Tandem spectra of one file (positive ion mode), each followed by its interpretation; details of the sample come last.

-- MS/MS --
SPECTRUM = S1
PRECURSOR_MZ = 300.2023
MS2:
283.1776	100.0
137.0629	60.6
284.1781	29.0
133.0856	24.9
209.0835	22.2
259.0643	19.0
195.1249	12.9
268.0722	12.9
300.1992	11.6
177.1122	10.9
Ion formula C12H30NO7+; adduct and structure open. This scan alone may not settle the call. Eluted at 2.0 min.

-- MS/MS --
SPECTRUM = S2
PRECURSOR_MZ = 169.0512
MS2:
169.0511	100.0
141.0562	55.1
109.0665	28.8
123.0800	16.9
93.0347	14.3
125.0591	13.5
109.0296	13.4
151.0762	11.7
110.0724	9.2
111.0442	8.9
Ion C8H9O4+, likely [M+H]+ of C8H8O4; structure open. Estimated probability 0.74. Eluted at 1.9 min.
Peaks:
  93.0347: C6H5O+
  109.0296: C6H5O2+
  111.0442: C6H7O2+
  125.0591: C7H9O2+
  141.0562: C7H9O3+
  169.0511: C8H9O4+ precursor

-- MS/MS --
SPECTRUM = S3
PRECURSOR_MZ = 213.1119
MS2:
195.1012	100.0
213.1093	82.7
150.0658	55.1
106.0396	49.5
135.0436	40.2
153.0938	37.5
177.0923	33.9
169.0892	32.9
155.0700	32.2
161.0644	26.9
Neutral losses: H2O to 195.1012, 2 H2O to 177.0923. Eluted at 1.6 min.

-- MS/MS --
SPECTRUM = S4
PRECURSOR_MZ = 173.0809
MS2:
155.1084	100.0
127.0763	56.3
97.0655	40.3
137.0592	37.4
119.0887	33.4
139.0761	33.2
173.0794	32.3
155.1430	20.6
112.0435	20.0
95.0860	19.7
Tentative composition C8H13O4+. This scan alone may not settle the call. Some main peaks are unassigned, so the spectrum may be mixed. Eluted at 1.7 min.

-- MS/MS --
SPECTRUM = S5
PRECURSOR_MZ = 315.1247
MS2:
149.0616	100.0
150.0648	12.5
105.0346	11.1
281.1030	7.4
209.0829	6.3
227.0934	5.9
[M+H]+ of C18H18O5; best candidate, uncertain: Diethylene glycol dibenzoate, O=C(OCCOCCOC(=O)c1ccccc1)c1ccccc1. This scan alone may not settle the call. Estimated probability 0.55. Eluted at 2.0 min.
Peaks:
  105.0346: C7H5O+
  149.0616: C9H9O2+
  209.0829: C11H13O4+
  227.0934: C11H15O5+
Candidates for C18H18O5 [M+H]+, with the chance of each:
  Diethylene glycol dibenzoate, O=C(OCCOCCOC(=O)c1ccccc1)c1ccccc1 (0.55)
  other (0.45)

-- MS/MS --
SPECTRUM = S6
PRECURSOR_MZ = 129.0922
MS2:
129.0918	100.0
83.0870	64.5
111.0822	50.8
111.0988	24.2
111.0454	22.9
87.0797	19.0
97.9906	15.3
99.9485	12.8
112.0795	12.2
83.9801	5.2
Ion formula C7H13O2+; adduct and structure open. This scan alone may not settle the call. Estimated probability 0.90. Eluted at 2.0 min.
Peaks:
  83.0870: C6H11+
  87.0797: C5H11O+
  111.0822: C7H11O+
  129.0918: C7H13O2+ precursor
Candidates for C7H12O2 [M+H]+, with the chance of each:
  5-propyloxolan-2-one, CCCC1CCC(=O)O1 (0.11)
  CC1CCC(=O)OC1C (0.07)
  5-propyloxolan-3-one, CCCC1CC(=O)CO1 (0.03)
  4-butan-2-yloxetan-2-one, CCC(C)C1CC(=O)O1 (0.03)
  2,2,4-trimethyloxolan-3-one, CC1COC(C)(C)C1=O (0.03)
  other (0.73)

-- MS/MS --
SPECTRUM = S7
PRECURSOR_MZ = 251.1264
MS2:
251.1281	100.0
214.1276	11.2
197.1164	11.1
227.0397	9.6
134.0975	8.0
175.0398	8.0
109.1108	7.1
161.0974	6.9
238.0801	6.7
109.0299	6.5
Tentative composition C12H20NaO4+. Another ion of the same compound would help confirm this. Eluted at 2.0 min.

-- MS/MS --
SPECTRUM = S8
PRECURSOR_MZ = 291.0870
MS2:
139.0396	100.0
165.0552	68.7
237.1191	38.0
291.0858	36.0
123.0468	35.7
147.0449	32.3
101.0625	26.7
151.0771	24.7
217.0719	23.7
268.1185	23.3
Tentative composition C15H15O6+. Some main peaks are unassigned, so the spectrum may be mixed. Eluted at 1.9 min.

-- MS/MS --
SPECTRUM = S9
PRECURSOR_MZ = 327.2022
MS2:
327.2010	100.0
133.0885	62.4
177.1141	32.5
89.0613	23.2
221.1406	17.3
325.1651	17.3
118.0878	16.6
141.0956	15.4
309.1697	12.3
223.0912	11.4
[M+H]+ of C14H30O8; best candidate, uncertain: heptaethylene glycol, OCCOCCOCCOCCOCCOCCOCCO. Eluted at 2.3 min.

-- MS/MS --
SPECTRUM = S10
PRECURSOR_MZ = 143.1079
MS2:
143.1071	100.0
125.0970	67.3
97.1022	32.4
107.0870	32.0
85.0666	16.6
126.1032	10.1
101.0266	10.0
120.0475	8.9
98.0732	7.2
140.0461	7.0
Ion C8H15O2+, likely [M+H]+ of C8H14O2; structure open. This scan alone may not settle the call. Estimated probability 0.93. Eluted at 1.5 min.
Peaks:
  85.0666: C5H9O+
  97.1022: C7H13+
  107.0870: C8H11+
  125.0970: C8H13O+
  143.1071: C8H15O2+ precursor
Candidates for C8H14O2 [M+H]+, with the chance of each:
  gamma-Octanolactone, CCCCC1CCC(=O)O1 (0.23)
  2,2,5,5-tetramethyloxolan-3-one, CC1(C)CC(=O)C(C)(C)O1 (0.03)
  other (0.74)

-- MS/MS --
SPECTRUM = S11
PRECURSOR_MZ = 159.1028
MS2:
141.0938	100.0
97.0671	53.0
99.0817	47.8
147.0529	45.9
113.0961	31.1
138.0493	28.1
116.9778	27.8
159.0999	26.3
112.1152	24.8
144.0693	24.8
Ion formula C8H15O3+; adduct and structure open. Some main peaks are unassigned, so the spectrum may be mixed. Eluted at 1.7 min.

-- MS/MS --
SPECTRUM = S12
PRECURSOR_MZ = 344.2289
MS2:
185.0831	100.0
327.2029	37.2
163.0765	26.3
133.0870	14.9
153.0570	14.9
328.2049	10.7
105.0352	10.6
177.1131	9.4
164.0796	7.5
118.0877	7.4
Likely heptaethylene glycol, OCCOCCOCCOCCOCCOCCOCCO (C14H30O8, [M+NH4]+). Class: Organooxygen compounds. This scan alone may not settle the call. Estimated probability 0.84. Eluted at 2.2 min.
Peaks:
  105.0352: C7H5O+
  133.0870: C6H13O3+ (piece *CCOCCOCCO)
  153.0570: C8H9O3+
  163.0765: C10H11O2+
  177.1131: C8H17O4+ (piece *CCOCCOCCOCCO)
  185.0831: C9H13O4+
  327.2029: C14H31O8+
Candidates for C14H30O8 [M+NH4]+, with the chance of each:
  heptaethylene glycol, OCCOCCOCCOCCOCCOCCOCCO (0.84)
  other (0.16)

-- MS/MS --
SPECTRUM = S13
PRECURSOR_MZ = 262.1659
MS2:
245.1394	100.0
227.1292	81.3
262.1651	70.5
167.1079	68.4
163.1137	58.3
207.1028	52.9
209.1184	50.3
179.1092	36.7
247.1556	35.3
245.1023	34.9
Tentative composition C12H24NO5+. Eluted at 2.2 min.

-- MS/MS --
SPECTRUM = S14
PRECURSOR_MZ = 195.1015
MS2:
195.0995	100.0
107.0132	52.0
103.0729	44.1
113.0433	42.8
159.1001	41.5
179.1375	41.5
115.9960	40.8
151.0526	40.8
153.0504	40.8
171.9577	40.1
Not annotated. Eluted at 1.7 min.

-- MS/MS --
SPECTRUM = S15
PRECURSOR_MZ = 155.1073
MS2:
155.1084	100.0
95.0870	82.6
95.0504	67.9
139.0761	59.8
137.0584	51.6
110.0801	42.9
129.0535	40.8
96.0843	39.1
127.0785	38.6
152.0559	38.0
Ion formula C9H15O2+; adduct and structure open. Eluted at 1.6 min.

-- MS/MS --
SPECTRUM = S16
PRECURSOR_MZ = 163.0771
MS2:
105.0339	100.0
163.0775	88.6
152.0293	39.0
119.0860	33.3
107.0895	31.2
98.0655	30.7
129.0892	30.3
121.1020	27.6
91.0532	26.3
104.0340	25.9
Tentative composition C10H11O2+. Possibly formed in the source. Eluted at 2.1 min.

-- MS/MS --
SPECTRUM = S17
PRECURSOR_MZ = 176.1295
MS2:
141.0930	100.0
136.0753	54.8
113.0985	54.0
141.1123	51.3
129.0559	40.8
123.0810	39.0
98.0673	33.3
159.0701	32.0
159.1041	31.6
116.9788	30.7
Ion formula C8H18NO3+; adduct and structure open. Some main peaks are unassigned, so the spectrum may be mixed. Eluted at 1.7 min.

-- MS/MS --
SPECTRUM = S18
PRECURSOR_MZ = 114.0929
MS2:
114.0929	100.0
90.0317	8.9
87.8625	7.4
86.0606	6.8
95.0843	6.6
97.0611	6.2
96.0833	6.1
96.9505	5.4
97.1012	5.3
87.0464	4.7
Ion formula C6H12NO+; adduct and structure open. This scan alone may not settle the call. Eluted at 2.1 min.

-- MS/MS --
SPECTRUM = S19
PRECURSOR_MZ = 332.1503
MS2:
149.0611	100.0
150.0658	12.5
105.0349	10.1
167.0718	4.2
[M+NH4]+ of C18H18O5; probably Diethylene glycol dibenzoate, O=C(OCCOCCOC(=O)c1ccccc1)c1ccccc1 or a near isomer. Estimated probability 0.86. Eluted at 1.9 min.
Peaks:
  105.0349: C7H5O+
  149.0611: C9H9O2+
  167.0718: C9H11O3+
Candidates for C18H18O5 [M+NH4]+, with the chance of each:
  Diethylene glycol dibenzoate, O=C(OCCOCCOC(=O)c1ccccc1)c1ccccc1 (0.47)
  other (0.53)

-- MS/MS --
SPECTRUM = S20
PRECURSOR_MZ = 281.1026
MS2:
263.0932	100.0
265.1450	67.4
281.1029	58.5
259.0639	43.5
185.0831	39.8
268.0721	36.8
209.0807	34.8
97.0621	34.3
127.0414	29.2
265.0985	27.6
Tentative composition C14H17O6+. Possibly formed in the source. Eluted at 2.2 min.

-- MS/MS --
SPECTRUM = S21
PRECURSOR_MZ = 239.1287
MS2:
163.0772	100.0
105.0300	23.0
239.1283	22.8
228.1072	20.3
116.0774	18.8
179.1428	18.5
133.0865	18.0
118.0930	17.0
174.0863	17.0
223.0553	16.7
Tentative composition C13H19O4+. This scan alone may not settle the call. Eluted at 1.7 min.

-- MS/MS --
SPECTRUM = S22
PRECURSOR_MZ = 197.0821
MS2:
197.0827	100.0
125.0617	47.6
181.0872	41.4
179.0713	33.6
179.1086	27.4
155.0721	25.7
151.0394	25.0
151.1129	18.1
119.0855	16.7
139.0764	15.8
Ion formula C10H13O4+; adduct and structure open. Eluted at 2.2 min.

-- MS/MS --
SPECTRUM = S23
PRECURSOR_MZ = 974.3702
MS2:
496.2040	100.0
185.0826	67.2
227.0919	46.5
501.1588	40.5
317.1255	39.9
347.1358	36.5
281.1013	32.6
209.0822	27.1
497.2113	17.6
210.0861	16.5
[2M+NH4]+ of C20H30O13; probably Kelampayoside A, COc1cc(OC2OC(COC3OCC(O)(CO)C3O)C(O)C(O)C2O)cc(OC)c1OC or a near isomer. Another ion of the same compound would help confirm this. Estimated probability 0.73. Eluted at 2.2 min.
Peaks:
  185.0826: C9H13O4+
  209.0822: C11H13O4+
  227.0919: C11H15O5+
  281.1013: C21H13O+
  317.1255: C14H21O8+
  347.1358: C15H23O9+
  501.1588: C29H25O8+

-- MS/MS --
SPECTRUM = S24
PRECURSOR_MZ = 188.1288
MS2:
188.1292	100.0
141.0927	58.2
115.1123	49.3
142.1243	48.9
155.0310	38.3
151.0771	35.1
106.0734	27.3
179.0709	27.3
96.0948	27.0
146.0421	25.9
Ion C9H18NO3+, likely [M+H]+ of C9H17NO3; structure open. Eluted at 1.7 min.

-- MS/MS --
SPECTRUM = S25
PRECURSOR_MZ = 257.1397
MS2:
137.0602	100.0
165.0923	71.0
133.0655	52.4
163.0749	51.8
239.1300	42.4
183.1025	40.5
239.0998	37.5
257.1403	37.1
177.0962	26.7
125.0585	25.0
Tentative composition C13H21O5+. Estimated probability 0.68. Eluted at 2.1 min.
Peaks:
  133.0655: C9H9O+
  137.0602: C8H9O2+
  165.0923: C10H13O2+
  183.1025: C10H15O3+
  239.1300: C13H19O4+
  257.1403: C13H21O5+ precursor
Candidates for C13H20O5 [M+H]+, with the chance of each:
  2-[4-(3-Hydroxypropyl)-2-methoxyphenoxy]-1,3-propanediol, COc1cc(CCCO)ccc1OC(CO)CO (0.13)
  COCC1OC2(CCC(C)=CC2=O)OC1COC (0.12)
  CC1OC(C)(C)OC1CCC1OC(=O)C=CC1O (0.03)
  other (0.72)

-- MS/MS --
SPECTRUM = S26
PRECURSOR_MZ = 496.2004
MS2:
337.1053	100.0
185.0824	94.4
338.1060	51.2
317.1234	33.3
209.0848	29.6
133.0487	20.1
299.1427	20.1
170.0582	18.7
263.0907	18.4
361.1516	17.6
Tentative composition C20H34NO13+. This scan alone may not settle the call. Estimated probability 0.85. Eluted at 1.6 min.
Peaks:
  185.0824: C9H13O4+
  317.1234: C14H21O8+
  361.1516: C16H25O9+

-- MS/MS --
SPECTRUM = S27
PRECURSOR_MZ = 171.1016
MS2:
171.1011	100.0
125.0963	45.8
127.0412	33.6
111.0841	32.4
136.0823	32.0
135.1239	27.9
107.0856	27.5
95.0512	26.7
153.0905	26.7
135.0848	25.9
Tentative composition C9H15O3+. Some main peaks are unassigned, so the spectrum may be mixed. Eluted at 2.0 min.

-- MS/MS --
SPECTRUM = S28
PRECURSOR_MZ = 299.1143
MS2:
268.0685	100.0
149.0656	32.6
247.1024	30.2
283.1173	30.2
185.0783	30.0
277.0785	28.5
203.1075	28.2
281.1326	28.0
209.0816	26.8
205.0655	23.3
No confident match or formula. Eluted at 2.2 min.

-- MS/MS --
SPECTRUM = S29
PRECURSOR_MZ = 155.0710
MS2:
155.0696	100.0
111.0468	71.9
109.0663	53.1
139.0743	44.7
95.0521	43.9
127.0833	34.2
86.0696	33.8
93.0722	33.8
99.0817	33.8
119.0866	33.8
Neutral losses: CH2O2 to 109.0663. By mass alone: 93.0722 C7H9+. Eluted at 1.6 min.

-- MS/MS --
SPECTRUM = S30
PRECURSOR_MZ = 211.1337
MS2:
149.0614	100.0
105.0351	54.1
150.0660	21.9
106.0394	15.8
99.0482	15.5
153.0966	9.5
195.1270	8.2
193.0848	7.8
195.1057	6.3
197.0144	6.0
Tentative composition C12H19O3+. Estimated probability 0.72. Eluted at 1.9 min.
Peaks:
  105.0351: C7H5O+
  149.0614: C9H9O2+

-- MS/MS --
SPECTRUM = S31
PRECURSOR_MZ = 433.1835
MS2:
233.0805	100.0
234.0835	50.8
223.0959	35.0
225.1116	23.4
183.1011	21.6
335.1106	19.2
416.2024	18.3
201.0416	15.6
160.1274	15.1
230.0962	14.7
Unassigned. Eluted at 1.8 min.

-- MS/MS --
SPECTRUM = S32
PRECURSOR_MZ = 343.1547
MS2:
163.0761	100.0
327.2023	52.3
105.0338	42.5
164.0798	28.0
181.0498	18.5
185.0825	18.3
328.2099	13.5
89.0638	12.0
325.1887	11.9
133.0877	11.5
[M+H]+ of C20H22O5; probably Di(propylene glycol) dibenzoate, CC(COCC(C)OC(=O)c1ccccc1)OC(=O)c1ccccc1 or a near isomer. Estimated probability 0.74. Eluted at 2.1 min.
Peaks:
  105.0338: C7H5O+
  163.0761: C10H11O2+
  181.0498: C9H9O4+
  185.0825: C9H13O4+
Candidates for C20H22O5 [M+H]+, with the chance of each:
  Di(propylene glycol) dibenzoate, CC(COCC(C)OC(=O)c1ccccc1)OC(=O)c1ccccc1 (0.43)
  3-(3-benzoyloxypropoxy)propyl benzoate, O=C(OCCCOCCCOC(=O)c1ccccc1)c1ccccc1 (0.07)
  2-(2-benzoyloxypropoxy)propyl benzoate, CC(COC(=O)c1ccccc1)OCC(C)OC(=O)c1ccccc1 (0.06)
  3-(2-benzoyloxypropoxy)propyl benzoate, CC(COCCCOC(=O)c1ccccc1)OC(=O)c1ccccc1 (0.03)
  other (0.41)

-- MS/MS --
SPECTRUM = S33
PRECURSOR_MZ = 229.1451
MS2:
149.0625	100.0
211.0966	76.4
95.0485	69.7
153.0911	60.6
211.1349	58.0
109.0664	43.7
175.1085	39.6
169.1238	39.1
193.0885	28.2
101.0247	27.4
Tentative composition C12H21O4+. Estimated probability 0.83. Eluted at 2.0 min.
Peaks:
  95.0485: C6H7O+
  101.0247: C4H5O3+
  109.0664: C7H9O+
  149.0625: C9H9O2+
  153.0911: C9H13O2+
  169.1238: C10H17O2+
  211.1349: C12H19O3+

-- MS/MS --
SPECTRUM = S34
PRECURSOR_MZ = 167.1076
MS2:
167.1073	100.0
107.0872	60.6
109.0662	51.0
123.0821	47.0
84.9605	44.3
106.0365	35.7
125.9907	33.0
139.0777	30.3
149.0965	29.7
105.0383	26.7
Ion formula C10H15O2+; adduct and structure open. Eluted at 1.7 min.

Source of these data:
Species: Homo sapiens
Instrument: maXis
Study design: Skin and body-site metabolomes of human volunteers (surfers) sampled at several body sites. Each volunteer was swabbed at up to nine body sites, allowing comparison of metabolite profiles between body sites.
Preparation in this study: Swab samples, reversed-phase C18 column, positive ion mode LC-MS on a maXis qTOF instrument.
Material: skin swab, navel
Method: C18 column, positive mode, maXis
Dataset: Surferbiome Morocco
